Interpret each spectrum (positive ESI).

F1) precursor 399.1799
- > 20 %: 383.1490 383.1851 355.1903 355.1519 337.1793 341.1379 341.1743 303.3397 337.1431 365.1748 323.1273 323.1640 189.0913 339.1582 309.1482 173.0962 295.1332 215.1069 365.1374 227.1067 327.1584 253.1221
Ion formula probably C23H27O6+. RT = 506 s

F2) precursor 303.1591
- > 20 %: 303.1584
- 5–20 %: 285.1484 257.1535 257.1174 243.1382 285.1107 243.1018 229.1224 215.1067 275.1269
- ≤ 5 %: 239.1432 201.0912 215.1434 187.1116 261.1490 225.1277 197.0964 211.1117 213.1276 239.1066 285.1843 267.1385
Losses from the precursor: C2H2O to 261.1490, C2H6O to 257.1174, C2H4O2 to 243.1382, CH2O2 + H2O to 239.1432. No confident formula. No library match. RT = 508 s

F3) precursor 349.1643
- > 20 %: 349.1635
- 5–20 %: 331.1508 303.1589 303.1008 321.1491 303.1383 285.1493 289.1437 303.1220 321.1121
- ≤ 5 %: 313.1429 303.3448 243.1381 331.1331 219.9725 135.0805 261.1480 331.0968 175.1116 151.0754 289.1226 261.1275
Losses from the precursor: CH2O2 to 303.1589, C2H4O2 to 289.1437, CH2O2 + H2O to 285.1493. No confident formula. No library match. RT = 514 s

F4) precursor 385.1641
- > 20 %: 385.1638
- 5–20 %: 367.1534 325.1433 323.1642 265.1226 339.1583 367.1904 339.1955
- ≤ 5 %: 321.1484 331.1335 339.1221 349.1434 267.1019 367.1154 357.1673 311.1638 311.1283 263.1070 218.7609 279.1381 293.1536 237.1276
Losses from the precursor: 2 H2O to 349.1434, 3 H2O to 331.1335, C2H4O2 to 325.1433, CH2O2 + H2O to 321.1484. No confident formula. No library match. RT = 516 s

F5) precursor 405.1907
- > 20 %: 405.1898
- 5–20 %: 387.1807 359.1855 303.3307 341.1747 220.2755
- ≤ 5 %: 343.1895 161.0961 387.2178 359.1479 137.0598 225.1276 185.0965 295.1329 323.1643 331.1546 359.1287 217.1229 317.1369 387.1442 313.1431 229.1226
Losses from the precursor: H2O to 387.1807, C6H12O6 to 225.1276. No confident formula. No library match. RT = 520 s

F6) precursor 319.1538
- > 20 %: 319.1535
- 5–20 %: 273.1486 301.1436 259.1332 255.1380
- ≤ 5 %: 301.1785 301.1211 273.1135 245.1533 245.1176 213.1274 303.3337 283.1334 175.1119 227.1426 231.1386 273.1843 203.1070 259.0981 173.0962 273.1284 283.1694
Ion C18H23O5+, likely [M+H]+ of C18H22O5; structure open. Confidence 0.84. RT = 523 s.
Peak formulas, by exact mass: 319.1535 = precursor; 301.1436 = C18H21O4+ loss of H2O; 283.1334 = C18H19O3+ loss of 2 H2O; 273.1486 = C17H21O3+ loss of CH2O2; 273.1135 = C16H17O4+ loss of C2H6O; 259.1332 = C16H19O3+ loss of C2H4O2; 259.0981 = C15H15O4+ loss of C3H8O; 245.1176 = C15H17O3+ loss of C3H6O2; 231.1386 = C15H19O2+ loss of C3H4O3; 213.1274 = C15H17O+; 203.1070 = C13H15O2+; 175.1119 = C12H15O+; 173.0962 = C12H13O+

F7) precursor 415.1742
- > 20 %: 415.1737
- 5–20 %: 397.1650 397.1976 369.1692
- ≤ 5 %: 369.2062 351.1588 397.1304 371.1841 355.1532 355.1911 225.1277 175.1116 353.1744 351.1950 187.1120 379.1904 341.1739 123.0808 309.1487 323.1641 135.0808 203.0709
Losses from the precursor: H2O to 397.1650, CH2O2 to 369.1692, CH2O2 + H2O to 351.1588. By mass alone: 135.0808 C9H11O+, 123.0808 C8H11O+. No confident formula. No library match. RT = 523 s

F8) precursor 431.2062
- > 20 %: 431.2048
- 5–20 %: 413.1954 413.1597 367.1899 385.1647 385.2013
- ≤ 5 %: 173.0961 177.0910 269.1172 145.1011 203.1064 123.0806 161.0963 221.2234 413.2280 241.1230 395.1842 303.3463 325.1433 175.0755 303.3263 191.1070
Losses from the precursor: CH2O2 to 385.2013. No confident formula. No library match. RT = 524 s

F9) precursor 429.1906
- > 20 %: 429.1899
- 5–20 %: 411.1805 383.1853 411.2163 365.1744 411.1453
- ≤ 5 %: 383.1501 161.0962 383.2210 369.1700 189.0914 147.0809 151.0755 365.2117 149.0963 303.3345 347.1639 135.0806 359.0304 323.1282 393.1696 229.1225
Losses from the precursor: C2H6O to 383.1501, C2H4O2 to 369.1700. No confident formula. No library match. RT = 526 s

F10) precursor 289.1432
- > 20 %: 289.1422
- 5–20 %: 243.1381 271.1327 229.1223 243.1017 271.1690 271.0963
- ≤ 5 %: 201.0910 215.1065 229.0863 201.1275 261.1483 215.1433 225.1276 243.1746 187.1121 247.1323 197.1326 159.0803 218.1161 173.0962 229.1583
Losses from the precursor: H2O to 271.1327, CH2O2 to 243.1381, C2H6O to 243.1017, C2H4O2 to 229.1223. No confident formula. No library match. RT = 527 s

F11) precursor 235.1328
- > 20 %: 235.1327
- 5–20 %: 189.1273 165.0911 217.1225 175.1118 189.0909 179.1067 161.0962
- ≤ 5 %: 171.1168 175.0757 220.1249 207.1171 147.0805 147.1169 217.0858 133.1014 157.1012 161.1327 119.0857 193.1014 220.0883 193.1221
Ion C14H19O3+, likely [M+H]+ of C14H18O3; structure open. Confidence 0.82. RT = 529 s.
Peak formulas, by exact mass: 235.1327 = precursor; 217.1225 = C14H17O2+ loss of H2O; 189.1273 = C13H17O+ loss of CH2O2; 189.0909 = C12H13O2+ loss of C2H6O; 179.1067 = C11H15O2+ loss of C3H4O; 175.1118 = C12H15O+ loss of C2H4O2; 175.0757 = C11H11O2+ loss of C3H8O; 171.1168 = C13H15+ loss of CH2O2 + H2O; 165.0911 = C10H13O2+ loss of C4H6O; 161.1327 = C12H17+ loss of C2H2O3; 161.0962 = C11H13O+ loss of C3H6O2; 157.1012 = C12H13+ loss of C2H6O3; 147.1169 = C11H15+ loss of C3H4O3; 147.0805 = C10H11O+ loss of C4H8O2; 133.1014 = C10H13+; 119.0857 = C9H11+

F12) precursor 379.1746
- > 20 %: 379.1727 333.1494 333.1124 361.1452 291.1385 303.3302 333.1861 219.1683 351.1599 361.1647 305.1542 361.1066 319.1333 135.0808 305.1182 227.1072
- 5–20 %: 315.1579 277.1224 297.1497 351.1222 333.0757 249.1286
Ion formula probably C20H27O7+. RT = 531 s

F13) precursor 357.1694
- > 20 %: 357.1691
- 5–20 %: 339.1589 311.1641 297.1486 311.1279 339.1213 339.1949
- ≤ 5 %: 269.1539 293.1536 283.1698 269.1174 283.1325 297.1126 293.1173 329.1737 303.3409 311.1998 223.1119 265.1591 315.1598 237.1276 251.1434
Ion formula C21H25O5+; adduct and structure open. Confidence 0.96. RT = 531 s.
Peak formulas, by exact mass: 357.1691 = precursor; 315.1598 = C19H23O4+ loss of C2H2O; 311.1279 = C19H19O4+ loss of C2H6O; 297.1486 = C19H21O3+ loss of C2H4O2; 297.1126 = C18H17O4+ loss of C3H8O; 293.1173 = C19H17O3+ loss of C2H8O2; 283.1698 = C19H23O2+ loss of C2H2O3; 269.1539 = C18H21O2+ loss of C3H4O3; 269.1174 = C17H17O3+ loss of C4H8O2; 265.1591 = C19H21O+ loss of C2H4O4; 251.1434 = C18H19O+; 237.1276 = C17H17O+; 223.1119 = C16H15O+

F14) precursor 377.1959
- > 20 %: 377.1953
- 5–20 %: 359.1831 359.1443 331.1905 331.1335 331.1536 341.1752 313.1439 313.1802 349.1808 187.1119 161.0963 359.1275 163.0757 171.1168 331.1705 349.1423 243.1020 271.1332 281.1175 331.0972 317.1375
Ion C21H29O6+, likely [M+H]+ of C21H28O6; structure open. Confidence 0.82. RT = 533 s.
Peak formulas, by exact mass: 377.1953 = precursor; 341.1752 = C21H25O4+ loss of 2 H2O; 331.1905 = C20H27O4+ loss of CH2O2; 313.1802 = C20H25O3+ loss of CH2O2 + H2O; 313.1439 = C19H21O4+ loss of C2H8O2; 281.1175 = C18H17O3+ loss of C3H12O3; 271.1332 = C17H19O3+; 243.1020 = C15H15O3+; 187.1119 = C13H15O+; 171.1168 = C13H15+; 163.0757 = C10H11O2+; 161.0963 = C11H13O+
Candidates for C21H28O6 [M+H]+, with the chance of each: picrasin B, COC1=C(C)C2CC(=O)OC3CC4C(C)CC(O)C(=O)C4(C)C(C1=O)C32C (20%); none of these (80%)

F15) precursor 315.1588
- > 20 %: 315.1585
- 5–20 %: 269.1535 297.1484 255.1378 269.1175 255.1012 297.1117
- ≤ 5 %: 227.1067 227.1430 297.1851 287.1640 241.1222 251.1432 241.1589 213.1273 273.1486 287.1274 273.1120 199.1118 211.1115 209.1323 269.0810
Ion formula C19H23O4+; adduct and structure open. RT = 534 s

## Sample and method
MS platform: Orbitrap QExactive HF
Preparation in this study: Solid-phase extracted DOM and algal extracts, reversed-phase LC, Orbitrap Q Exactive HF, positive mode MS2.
Study design: Interlaboratory comparison of LC-MS/MS analysis of marine dissolved organic matter and algal extracts. Samples include algal extract, a marine DOM mixture, and their mixtures at different ratios, with blanks and QC.
Run type: standard
Material: Suwannee River NOM reference standard
Study: DOM Interlab-LCMS 2021 - lab15
